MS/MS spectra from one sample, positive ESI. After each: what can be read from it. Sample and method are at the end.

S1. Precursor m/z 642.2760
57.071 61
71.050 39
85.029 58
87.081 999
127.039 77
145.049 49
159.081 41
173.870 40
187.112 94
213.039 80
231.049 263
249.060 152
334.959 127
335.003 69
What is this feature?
By mass alone: 85.029 C4H5O2+, 57.071 C4H9+. Formula candidates: C30H44NO14+, score 0.29. RT = 6.7 min

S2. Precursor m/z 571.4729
55.055 149 C4H7+
67.055 130 C5H7+
69.070 349 C5H9+
71.086 151 C5H11+
81.070 234 C6H9+
83.086 370 C6H11+
93.070 221 C7H9+
95.086 169 C7H11+
97.102 506 C7H13+
121.101 254 C9H13+
135.117 143 C10H15+
334.939 144
334.983 162
571.471 999 precursor
Identity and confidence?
Tentative composition C37H63O4+. RT = 6.7 min

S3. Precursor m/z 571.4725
55.055 152 C4H7+
57.071 122 C4H9+
67.055 122 C5H7+
69.070 234 C5H9+
81.071 199 C6H9+
83.086 247 C6H11+
93.070 202 C7H9+
95.086 143 C7H11+
97.101 321 C7H13+
107.086 120 C8H11+
111.117 142 C8H15+
121.101 160 C9H13+
135.117 171 C10H15+
571.471 999 precursor
Best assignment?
Tentative composition C37H63O4+. RT = 6.8 min

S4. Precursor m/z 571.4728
55.055 112 C4H7+
57.071 120 C4H9+
69.070 245 C5H9+
71.086 129 C5H11+
81.071 132 C6H9+
83.086 288 C6H11+
93.070 182 C7H9+
95.086 165 C7H11+
97.101 242 C7H13+
111.117 109 C8H15+
121.101 192 C9H13+
135.117 124 C10H15+
334.951 166
571.471 999 precursor
Identity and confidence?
Tentative composition C37H63O4+. RT = 6.6 min

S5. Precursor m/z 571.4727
57.071 208 C4H9+
67.055 168 C5H7+
69.070 324 C5H9+
79.055 188 C6H7+
81.070 268 C6H9+
83.086 388 C6H11+
93.070 176 C7H9+
95.086 220 C7H11+
97.101 423 C7H13+
107.086 123 C8H11+
111.117 195 C8H15+
121.101 177 C9H13+
135.117 123 C10H15+
571.471 999 precursor
Annotation?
Tentative composition C37H63O4+. RT = 6.8 min

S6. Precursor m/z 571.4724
55.055 154 C4H7+
57.071 164 C4H9+
67.055 129 C5H7+
69.071 271 C5H9+
79.055 144 C6H7+
81.070 180 C6H9+
83.086 352 C6H11+
93.070 193 C7H9+
95.086 164 C7H11+
97.102 339 C7H13+
107.086 141 C8H11+
109.101 131 C8H13+
121.101 204 C9H13+
571.471 999 precursor
Which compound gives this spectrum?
Tentative composition C37H63O4+. RT = 6.9 min

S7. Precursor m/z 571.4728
55.055 127 C4H7+
57.071 140 C4H9+
67.055 140 C5H7+
69.070 310 C5H9+
81.070 190 C6H9+
83.086 365 C6H11+
93.070 166 C7H9+
95.086 212 C7H11+
97.101 315 C7H13+
111.117 127 C8H15+
121.101 175 C9H13+
135.117 180 C10H15+
334.989 144
571.472 999 precursor
What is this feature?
Tentative composition C37H63O4+. RT = 6.7 min

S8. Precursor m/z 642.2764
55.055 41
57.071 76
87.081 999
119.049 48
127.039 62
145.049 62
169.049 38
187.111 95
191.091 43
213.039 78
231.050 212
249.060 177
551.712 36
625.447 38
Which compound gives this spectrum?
By mass alone: 57.071 C4H9+. Formula candidates: C30H44NO14+, score 0.29. RT = 6.7 min

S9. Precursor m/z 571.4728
55.055 169 C4H7+
57.071 135 C4H9+
69.070 274 C5H9+
71.086 128 C5H11+
81.070 222 C6H9+
83.086 342 C6H11+
93.070 175 C7H9+
95.086 207 C7H11+
97.101 374 C7H13+
107.086 146 C8H11+
111.117 171 C8H15+
121.101 224 C9H13+
334.954 163
571.471 999 precursor
Best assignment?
Tentative composition C37H63O4+. RT = 6.7 min

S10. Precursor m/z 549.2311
71.086 46 C5H11+
92.985 42
291.712 37
301.177 161 C17H26NaO3+
341.822 43
463.229 83 C23H36NaO8+ (C3H2O3 lost)
505.241 435 C25H38NaO9+ (CO2 lost)
519.287 44
549.230 999 precursor
Identity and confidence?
Tentative composition C26H38NaO11+. Estimated probability 0.89. RT = 6.6 min

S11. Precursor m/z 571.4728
55.055 137 C4H7+
57.071 145 C4H9+
67.055 132 C5H7+
69.070 300 C5H9+
81.070 264 C6H9+
83.086 373 C6H11+
93.070 220 C7H9+
95.086 203 C7H11+
97.102 392 C7H13+
107.086 202 C8H11+
111.117 188 C8H15+
121.101 197 C9H13+
135.117 129 C10H15+
571.473 999 precursor
Best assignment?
Tentative composition C37H63O4+. RT = 6.6 min

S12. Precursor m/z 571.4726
55.055 134 C4H7+
57.071 163 C4H9+
67.055 190 C5H7+
69.070 307 C5H9+
79.055 163 C6H7+
81.070 225 C6H9+
83.086 264 C6H11+
93.070 246 C7H9+
95.086 173 C7H11+
97.101 396 C7H13+
107.086 176 C8H11+
121.101 269 C9H13+
135.117 128 C10H15+
571.471 999 precursor
Annotation?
Tentative composition C37H63O4+. RT = 6.8 min

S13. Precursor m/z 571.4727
55.055 159 C4H7+
57.071 173 C4H9+
67.055 171 C5H7+
69.071 349 C5H9+
79.055 156 C6H7+
81.070 187 C6H9+
83.086 353 C6H11+
93.070 184 C7H9+
95.086 188 C7H11+
97.101 417 C7H13+
107.086 147 C8H11+
111.117 150 C8H15+
121.101 244 C9H13+
571.471 999 precursor
Annotation?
Tentative composition C37H63O4+. RT = 6.7 min

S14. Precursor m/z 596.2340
85.029 678 C4H5O2+
103.039 139 C4H7O3+
109.028 203 C6H5O2+
127.039 999 C6H7O3+
145.050 154 C6H9O4+
147.029 121 C5H7O5+
163.059 73 C6H11O5+
187.060 284 C8H11O5+
213.039 188 C9H9O6+
231.049 260 C9H11O7+
273.060 125 C11H13O8+
291.071 297 C11H15O9+
357.080 80 C15H17O10+
375.091 908 C15H19O11+
Identity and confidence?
Likely formula C28H34O13 ([M+NH4]+, ion C28H38NO13+). Estimated probability 0.84. RT = 6.8 min

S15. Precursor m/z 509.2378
85.029 48 C4H5O2+
114.017 44
127.038 47 C6H7O3+
139.080 37
159.116 41 C12H15+
243.174 223 C17H23O+
261.184 89
269.702 42
289.051 66 C9H14NaO9+
334.883 96
334.923 82
465.245 225 C23H38NaO8+ (CO2 lost)
501.613 44
509.235 999 precursor
Which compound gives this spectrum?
Tentative composition C24H38NaO10+. A better scan would help confirm this. Estimated probability 0.74. RT = 6.6 min

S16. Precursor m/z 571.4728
55.055 159 C4H7+
57.071 148 C4H9+
69.071 290 C5H9+
79.055 125 C6H7+
81.070 170 C6H9+
83.086 299 C6H11+
93.070 179 C7H9+
95.086 201 C7H11+
97.101 470 C7H13+
107.086 186 C8H11+
111.117 164 C8H15+
121.101 278 C9H13+
135.117 160 C10H15+
571.472 999 precursor
Identity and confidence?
Tentative composition C37H63O4+. RT = 6.7 min

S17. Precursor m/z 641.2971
105.034 325 C7H5O+
120.081 114 C8H10N+
174.091 999 C11H12NO+
202.086 590 C12H12NO2+
248.128 54 C14H18NO3+
313.154 130 C18H21N2O3+
329.149 33
333.159 35
334.962 39
395.195 26
432.228 24
641.293 79 precursor
What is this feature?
Tentative composition C36H41N4O7+. Estimated probability 0.83. RT = 6.8 min

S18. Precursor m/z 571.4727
57.071 173 C4H9+
69.070 263 C5H9+
71.086 135 C5H11+
79.055 146 C6H7+
81.070 229 C6H9+
83.086 357 C6H11+
93.070 259 C7H9+
95.086 226 C7H11+
97.101 308 C7H13+
107.086 165 C8H11+
121.101 259 C9H13+
135.117 192 C10H15+
334.949 165
571.471 999 precursor
What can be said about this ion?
Tentative composition C37H63O4+. RT = 6.6 min

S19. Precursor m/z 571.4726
55.055 116 C4H7+
57.071 118 C4H9+
67.055 145 C5H7+
69.070 226 C5H9+
79.055 124 C6H7+
81.070 196 C6H9+
83.086 298 C6H11+
93.070 211 C7H9+
95.086 192 C7H11+
97.102 314 C7H13+
107.086 137 C8H11+
111.117 160 C8H15+
121.101 224 C9H13+
571.470 999 precursor
Identity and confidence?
Tentative composition C37H63O4+. RT = 6.8 min

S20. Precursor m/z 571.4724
55.055 149 C4H7+
57.071 147 C4H9+
67.055 155 C5H7+
69.070 255 C5H9+
81.070 180 C6H9+
83.086 326 C6H11+
93.070 211 C7H9+
95.086 270 C7H11+
97.101 307 C7H13+
107.086 162 C8H11+
111.117 159 C8H15+
121.101 208 C9H13+
135.117 116 C10H15+
571.471 999 precursor
Identity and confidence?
Tentative composition C37H63O4+. RT = 6.8 min

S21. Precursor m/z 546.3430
82.910 32
86.097 999 C5H12N+
89.060 46
133.086 40
135.080 110 C9H11O+
173.096 54 C12H13O+
229.054 33
242.058 35
265.179 235 C16H25O3+
290.718 37
334.957 121
334.996 57
335.075 33
546.339 407 precursor
What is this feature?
Tentative composition C31H48NO7+. Estimated probability 0.68. RT = 6.8 min

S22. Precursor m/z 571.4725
55.055 129 C4H7+
57.071 123 C4H9+
69.070 240 C5H9+
71.086 113 C5H11+
79.055 150 C6H7+
81.070 195 C6H9+
83.086 272 C6H11+
93.070 182 C7H9+
95.086 194 C7H11+
97.102 330 C7H13+
107.086 124 C8H11+
111.117 140 C8H15+
121.101 215 C9H13+
571.472 999 precursor
Annotation?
Tentative composition C37H63O4+. RT = 6.8 min

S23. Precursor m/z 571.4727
55.055 127 C4H7+
67.055 155 C5H7+
69.070 323 C5H9+
71.086 120 C5H11+
79.055 186 C6H7+
81.070 213 C6H9+
83.086 360 C6H11+
93.070 223 C7H9+
95.086 216 C7H11+
97.101 329 C7H13+
107.086 122 C8H11+
121.101 246 C9H13+
135.116 166 C10H15+
571.471 999 precursor
Which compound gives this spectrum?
Tentative composition C37H63O4+. RT = 6.6 min

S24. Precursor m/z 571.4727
55.055 130 C4H7+
57.071 150 C4H9+
69.071 292 C5H9+
79.055 135 C6H7+
81.070 236 C6H9+
83.086 376 C6H11+
93.070 202 C7H9+
95.086 236 C7H11+
97.102 365 C7H13+
107.086 153 C8H11+
121.101 166 C9H13+
135.117 130 C10H15+
334.982 151
571.473 999 precursor
Identity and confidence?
Tentative composition C37H63O4+. RT = 6.7 min

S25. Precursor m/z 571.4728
55.055 174 C4H7+
67.055 161 C5H7+
69.071 294 C5H9+
71.086 135 C5H11+
81.070 246 C6H9+
83.086 284 C6H11+
93.070 174 C7H9+
95.086 198 C7H11+
97.101 362 C7H13+
111.117 130 C8H15+
121.101 202 C9H13+
334.941 147
334.979 147
571.472 999 precursor
What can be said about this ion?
Tentative composition C37H63O4+. RT = 6.6 min

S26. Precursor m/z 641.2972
105.034 316 C7H5O+
120.081 122 C8H10N+
174.091 999 C11H12NO+
202.086 622 C12H12NO2+
248.127 74
313.154 147 C18H21N2O3+
329.149 55 C18H21N2O4+
333.158 33
395.195 22
494.229 22
641.295 73 precursor
Annotation?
Tentative composition C36H41N4O7+. Estimated probability 0.83. RT = 6.8 min

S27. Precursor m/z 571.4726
57.071 145 C4H9+
67.055 137 C5H7+
69.070 207 C5H9+
81.070 204 C6H9+
83.086 420 C6H11+
93.070 131 C7H9+
95.086 150 C7H11+
97.102 325 C7H13+
107.086 125 C8H11+
111.117 126 C8H15+
121.101 165 C9H13+
135.117 121 C10H15+
334.963 153
571.471 999 precursor
Which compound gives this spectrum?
Tentative composition C37H63O4+. RT = 6.7 min

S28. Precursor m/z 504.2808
95.086 159 C7H11+
109.102 157 C8H13+
121.101 219 C9H13+
137.133 149 C10H17+
147.116 152 C11H15+
163.149 87 C12H19+
177.163 126 C13H21+
203.179 363 C15H23+
221.190 789 C15H25O+
239.200 95 C15H27O2+
285.075 536
286.078 999 C8H16NO10+
334.937 101
334.978 183
What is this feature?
Tentative composition C24H42NO10+. Estimated probability 0.61. RT = 6.6 min

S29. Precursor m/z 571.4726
57.071 147 C4H9+
69.070 262 C5H9+
79.055 158 C6H7+
81.070 221 C6H9+
83.086 369 C6H11+
93.070 223 C7H9+
95.086 173 C7H11+
97.101 328 C7H13+
107.086 149 C8H11+
111.117 167 C8H15+
119.086 142 C9H11+
121.101 221 C9H13+
135.117 165 C10H15+
571.471 999 precursor
What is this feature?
Tentative composition C37H63O4+. RT = 6.8 min

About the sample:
Species: Leucanthemum
Acquired on: Orbitrap Fusion
Study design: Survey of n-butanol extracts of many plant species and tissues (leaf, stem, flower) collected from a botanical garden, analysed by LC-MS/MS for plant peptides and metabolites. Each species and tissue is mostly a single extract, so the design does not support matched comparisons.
Material: flower
Setting: botanical garden, adult live plants
Data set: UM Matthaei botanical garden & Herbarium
